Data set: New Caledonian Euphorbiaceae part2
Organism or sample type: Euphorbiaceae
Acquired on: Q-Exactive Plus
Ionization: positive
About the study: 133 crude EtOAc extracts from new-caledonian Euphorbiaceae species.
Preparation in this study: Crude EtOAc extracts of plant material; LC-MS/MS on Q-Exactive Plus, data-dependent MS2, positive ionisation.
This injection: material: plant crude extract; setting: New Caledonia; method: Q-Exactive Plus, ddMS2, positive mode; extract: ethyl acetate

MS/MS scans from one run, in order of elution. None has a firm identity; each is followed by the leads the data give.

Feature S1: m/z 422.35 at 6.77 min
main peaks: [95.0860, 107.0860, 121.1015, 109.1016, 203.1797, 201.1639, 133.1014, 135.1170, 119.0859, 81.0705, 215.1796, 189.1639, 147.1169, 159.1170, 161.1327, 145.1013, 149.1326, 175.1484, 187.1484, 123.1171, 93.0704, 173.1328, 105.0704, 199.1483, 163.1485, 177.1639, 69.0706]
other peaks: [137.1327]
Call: Fragments with one fitting formula: 137.1327 C10H17+, 119.0859 C9H11+, 109.1016 C8H13+, 107.0860 C8H11+, 105.0704 C8H9+, 95.0860 C7H11+, 93.0704 C7H9+, 81.0705 C6H9+, 69.0706 C5H9+.

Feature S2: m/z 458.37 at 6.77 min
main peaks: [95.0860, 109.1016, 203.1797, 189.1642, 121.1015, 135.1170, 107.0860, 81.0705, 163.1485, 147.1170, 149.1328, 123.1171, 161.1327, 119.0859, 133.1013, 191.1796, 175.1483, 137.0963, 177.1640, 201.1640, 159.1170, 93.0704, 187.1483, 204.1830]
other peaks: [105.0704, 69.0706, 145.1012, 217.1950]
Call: The ion is C30H49O3+. What was isolated is the M+1 isotope of that ion. (p = 0.94)

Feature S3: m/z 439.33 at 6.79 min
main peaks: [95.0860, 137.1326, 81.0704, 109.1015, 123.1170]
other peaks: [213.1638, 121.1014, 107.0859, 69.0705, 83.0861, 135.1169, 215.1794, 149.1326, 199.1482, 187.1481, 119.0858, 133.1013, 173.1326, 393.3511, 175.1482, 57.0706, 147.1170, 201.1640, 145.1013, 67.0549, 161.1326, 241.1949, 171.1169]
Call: Fragments with one fitting formula: 171.1169 C13H15+, 137.1326 C10H17+, 119.0858 C9H11+, 109.1015 C8H13+, 107.0859 C8H11+, 95.0860 C7H11+, 83.0861 C6H11+, 81.0704 C6H9+, 69.0705 C5H9+, 67.0549 C5H7+, 57.0706 C4H9+.

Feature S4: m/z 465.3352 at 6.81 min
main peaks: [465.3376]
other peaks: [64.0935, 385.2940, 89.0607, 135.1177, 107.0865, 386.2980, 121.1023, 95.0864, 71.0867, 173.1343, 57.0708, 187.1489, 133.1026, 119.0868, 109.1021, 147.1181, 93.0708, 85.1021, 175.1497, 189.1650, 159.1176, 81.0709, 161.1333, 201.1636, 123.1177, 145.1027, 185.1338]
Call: No confident match or formula.

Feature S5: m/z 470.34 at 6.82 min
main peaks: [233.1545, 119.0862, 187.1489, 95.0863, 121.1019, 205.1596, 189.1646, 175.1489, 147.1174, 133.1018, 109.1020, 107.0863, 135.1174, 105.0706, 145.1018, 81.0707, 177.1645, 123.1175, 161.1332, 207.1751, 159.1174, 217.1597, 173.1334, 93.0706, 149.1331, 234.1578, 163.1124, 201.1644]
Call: Fragments with one fitting formula: 163.1124 C11H15O+, 119.0862 C9H11+, 109.1020 C8H13+, 107.0863 C8H11+, 105.0706 C8H9+, 93.0706 C7H9+.

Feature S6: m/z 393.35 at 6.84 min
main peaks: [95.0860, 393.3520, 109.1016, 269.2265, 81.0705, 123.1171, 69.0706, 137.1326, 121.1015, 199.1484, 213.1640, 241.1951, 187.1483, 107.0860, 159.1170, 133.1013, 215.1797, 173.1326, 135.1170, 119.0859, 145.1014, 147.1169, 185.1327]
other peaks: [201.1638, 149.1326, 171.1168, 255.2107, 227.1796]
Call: Fragments with one fitting formula: 171.1168 C13H15+, 137.1326 C10H17+, 119.0859 C9H11+, 109.1016 C8H13+, 107.0860 C8H11+, 95.0860 C7H11+, 81.0705 C6H9+, 69.0706 C5H9+.

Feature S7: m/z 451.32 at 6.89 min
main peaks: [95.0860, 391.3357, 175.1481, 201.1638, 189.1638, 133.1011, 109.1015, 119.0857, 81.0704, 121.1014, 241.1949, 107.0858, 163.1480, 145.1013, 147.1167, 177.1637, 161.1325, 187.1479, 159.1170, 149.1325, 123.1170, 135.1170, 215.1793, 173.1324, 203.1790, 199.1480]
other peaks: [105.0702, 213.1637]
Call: Fragments with one fitting formula: 119.0857 C9H11+, 109.1015 C8H13+, 107.0858 C8H11+, 105.0702 C8H9+, 95.0860 C7H11+, 81.0704 C6H9+.

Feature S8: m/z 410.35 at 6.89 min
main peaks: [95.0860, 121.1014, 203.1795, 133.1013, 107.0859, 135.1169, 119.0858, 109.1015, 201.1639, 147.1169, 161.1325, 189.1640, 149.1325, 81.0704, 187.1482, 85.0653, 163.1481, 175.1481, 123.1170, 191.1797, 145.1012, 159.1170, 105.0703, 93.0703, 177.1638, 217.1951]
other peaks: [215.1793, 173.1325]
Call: The ion is C29H45O+. What was isolated is the M+1 isotope of that ion. (p = 0.94)

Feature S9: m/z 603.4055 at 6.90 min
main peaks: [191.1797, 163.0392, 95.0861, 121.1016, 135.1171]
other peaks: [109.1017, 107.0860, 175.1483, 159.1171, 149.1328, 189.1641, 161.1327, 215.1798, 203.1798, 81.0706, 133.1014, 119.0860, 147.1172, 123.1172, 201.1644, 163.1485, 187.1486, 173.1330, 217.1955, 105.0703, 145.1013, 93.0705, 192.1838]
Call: Fragments with one fitting formula: 119.0860 C9H11+, 109.1017 C8H13+, 107.0860 C8H11+, 105.0703 C8H9+, 95.0861 C7H11+, 93.0705 C7H9+, 81.0706 C6H9+.

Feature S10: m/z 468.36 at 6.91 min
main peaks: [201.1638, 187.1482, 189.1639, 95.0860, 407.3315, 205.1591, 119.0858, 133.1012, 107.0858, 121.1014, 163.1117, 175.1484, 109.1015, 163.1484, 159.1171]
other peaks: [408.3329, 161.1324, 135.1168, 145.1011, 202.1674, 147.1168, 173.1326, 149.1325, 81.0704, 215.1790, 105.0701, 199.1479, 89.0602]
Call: Fragments with one fitting formula: 163.1117 C11H15O+, 119.0858 C9H11+, 109.1015 C8H13+, 107.0858 C8H11+, 105.0701 C8H9+, 95.0860 C7H11+, 89.0602 C4H9O2+, 81.0704 C6H9+.

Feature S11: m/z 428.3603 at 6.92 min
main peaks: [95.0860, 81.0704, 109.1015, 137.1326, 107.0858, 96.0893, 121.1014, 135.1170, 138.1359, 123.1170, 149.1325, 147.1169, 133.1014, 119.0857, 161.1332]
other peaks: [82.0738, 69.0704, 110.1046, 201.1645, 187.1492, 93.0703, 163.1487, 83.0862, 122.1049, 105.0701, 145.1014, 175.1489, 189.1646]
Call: The ion is C29H47O2+. What was isolated is the M+1 isotope of that ion. (p = 0.93)

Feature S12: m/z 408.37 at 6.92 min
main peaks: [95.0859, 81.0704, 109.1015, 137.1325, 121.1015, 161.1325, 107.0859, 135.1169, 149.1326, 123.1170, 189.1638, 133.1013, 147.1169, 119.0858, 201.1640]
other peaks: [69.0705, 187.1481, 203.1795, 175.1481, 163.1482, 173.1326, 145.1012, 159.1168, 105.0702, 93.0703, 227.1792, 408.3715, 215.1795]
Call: Best ion formula, uncertain: C30H47+. What was isolated is the M+1 isotope of that ion. (p = 0.86)

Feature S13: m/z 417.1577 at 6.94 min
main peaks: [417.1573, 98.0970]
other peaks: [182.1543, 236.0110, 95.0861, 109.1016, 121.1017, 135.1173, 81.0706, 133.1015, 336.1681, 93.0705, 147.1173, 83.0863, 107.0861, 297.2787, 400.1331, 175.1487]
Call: Fragments with one fitting formula: 109.1016 C8H13+, 98.0970 C6H12N+, 95.0861 C7H11+, 81.0706 C6H9+.

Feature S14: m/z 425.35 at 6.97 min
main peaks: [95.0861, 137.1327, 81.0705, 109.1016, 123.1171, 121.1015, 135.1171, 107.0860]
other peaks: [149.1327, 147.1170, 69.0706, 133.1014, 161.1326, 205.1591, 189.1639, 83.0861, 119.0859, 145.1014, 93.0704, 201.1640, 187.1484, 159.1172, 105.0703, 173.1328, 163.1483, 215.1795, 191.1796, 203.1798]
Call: Fragments with one fitting formula: 137.1327 C10H17+, 119.0859 C9H11+, 109.1016 C8H13+, 107.0860 C8H11+, 105.0703 C8H9+, 95.0861 C7H11+, 93.0704 C7H9+, 83.0861 C6H11+, 81.0705 C6H9+, 69.0706 C5H9+.

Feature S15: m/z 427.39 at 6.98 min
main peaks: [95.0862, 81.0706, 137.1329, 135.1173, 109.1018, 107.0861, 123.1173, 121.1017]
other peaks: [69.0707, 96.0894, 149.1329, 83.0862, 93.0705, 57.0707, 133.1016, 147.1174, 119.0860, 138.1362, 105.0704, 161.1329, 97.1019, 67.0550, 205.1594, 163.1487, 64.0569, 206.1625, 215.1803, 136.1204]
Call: Fragments with one fitting formula: 137.1329 C10H17+, 119.0860 C9H11+, 109.1018 C8H13+, 107.0861 C8H11+, 105.0704 C8H9+, 97.1019 C7H13+, 95.0862 C7H11+, 93.0705 C7H9+, 83.0862 C6H11+, 81.0706 C6H9+.
